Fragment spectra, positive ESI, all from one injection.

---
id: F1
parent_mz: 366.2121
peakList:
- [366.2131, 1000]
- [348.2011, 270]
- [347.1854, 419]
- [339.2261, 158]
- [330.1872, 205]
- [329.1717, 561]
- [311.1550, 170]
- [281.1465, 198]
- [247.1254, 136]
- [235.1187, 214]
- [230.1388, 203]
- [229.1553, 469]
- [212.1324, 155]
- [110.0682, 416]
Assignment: Best ion formula, uncertain: C17H28N5O4+. This scan alone may not settle the call. RT = 88 s

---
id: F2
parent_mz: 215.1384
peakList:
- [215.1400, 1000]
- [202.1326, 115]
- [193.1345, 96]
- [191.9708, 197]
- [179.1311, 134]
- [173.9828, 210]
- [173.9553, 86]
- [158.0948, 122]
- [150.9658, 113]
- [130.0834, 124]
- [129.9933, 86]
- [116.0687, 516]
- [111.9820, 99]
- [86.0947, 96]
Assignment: Losses from the precursor: C5H7NO3 to 86.0947. RT = 89 s

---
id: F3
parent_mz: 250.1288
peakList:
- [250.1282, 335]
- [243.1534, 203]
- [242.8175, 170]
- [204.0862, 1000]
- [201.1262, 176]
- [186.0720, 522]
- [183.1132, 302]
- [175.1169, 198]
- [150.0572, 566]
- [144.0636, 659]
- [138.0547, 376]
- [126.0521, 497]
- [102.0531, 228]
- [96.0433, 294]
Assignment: Best ion formula, uncertain: C10H20NO6+. This scan alone may not settle the call. RT = 90 s

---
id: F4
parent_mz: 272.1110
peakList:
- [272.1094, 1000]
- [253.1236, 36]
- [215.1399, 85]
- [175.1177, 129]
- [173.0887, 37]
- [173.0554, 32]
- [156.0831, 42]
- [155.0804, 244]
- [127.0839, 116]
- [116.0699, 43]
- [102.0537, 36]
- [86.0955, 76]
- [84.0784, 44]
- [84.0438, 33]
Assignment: Best ion formula, uncertain: C10H19NNaO6+. This ion alone may not settle the call. RT = 91 s

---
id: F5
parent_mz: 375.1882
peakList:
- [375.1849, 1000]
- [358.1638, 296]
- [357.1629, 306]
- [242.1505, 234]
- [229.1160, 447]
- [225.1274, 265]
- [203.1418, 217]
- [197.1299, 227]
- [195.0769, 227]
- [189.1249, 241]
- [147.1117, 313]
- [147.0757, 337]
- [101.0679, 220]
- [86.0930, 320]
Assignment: Best ion formula, uncertain: C15H27N4O7+. This scan alone may not settle the call. RT = 89 s

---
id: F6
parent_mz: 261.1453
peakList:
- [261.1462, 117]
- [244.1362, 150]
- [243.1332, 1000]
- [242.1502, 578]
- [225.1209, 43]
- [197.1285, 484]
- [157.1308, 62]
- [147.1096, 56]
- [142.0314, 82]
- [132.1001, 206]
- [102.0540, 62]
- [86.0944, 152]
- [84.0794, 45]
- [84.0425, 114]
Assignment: C11H21N2O5+; most likely C11H20N2O5 as [M+H]+. No structure assigned. This scan alone may not settle the call. Confidence 0.91. RT = 89 s.
Fragment ions: m/z 102.0540 C4H8NO2+ | m/z 197.1285 C10H17N2O2+ | m/z 243.1332 C11H19N2O4+ | m/z 261.1462 C11H21N2O5+ precursor
Structure candidates for C11H20N2O5 [M+H]+, most likely first: 0.38 gamma-Glutamylleucine, CC(C)CC(NC(=O)CCC(N)C(=O)O)C(=O)O | 0.62 not listed

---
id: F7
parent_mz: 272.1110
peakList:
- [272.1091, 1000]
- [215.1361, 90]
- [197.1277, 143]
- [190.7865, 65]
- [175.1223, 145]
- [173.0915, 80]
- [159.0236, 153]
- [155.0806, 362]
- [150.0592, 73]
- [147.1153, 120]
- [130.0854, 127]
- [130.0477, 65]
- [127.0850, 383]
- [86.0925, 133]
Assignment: Composition C10H19NNaO6+; not identified further. This ion alone may not settle the call. RT = 88 s

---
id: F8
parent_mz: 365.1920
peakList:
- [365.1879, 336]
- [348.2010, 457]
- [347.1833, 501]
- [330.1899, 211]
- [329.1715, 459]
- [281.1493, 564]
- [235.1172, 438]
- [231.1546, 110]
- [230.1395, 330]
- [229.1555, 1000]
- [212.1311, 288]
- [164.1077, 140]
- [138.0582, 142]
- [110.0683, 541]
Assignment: Best ion formula, uncertain: C15H29N2O8+. RT = 87 s

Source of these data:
Organism: Mus musculus
Acquired on: maXis
Preparation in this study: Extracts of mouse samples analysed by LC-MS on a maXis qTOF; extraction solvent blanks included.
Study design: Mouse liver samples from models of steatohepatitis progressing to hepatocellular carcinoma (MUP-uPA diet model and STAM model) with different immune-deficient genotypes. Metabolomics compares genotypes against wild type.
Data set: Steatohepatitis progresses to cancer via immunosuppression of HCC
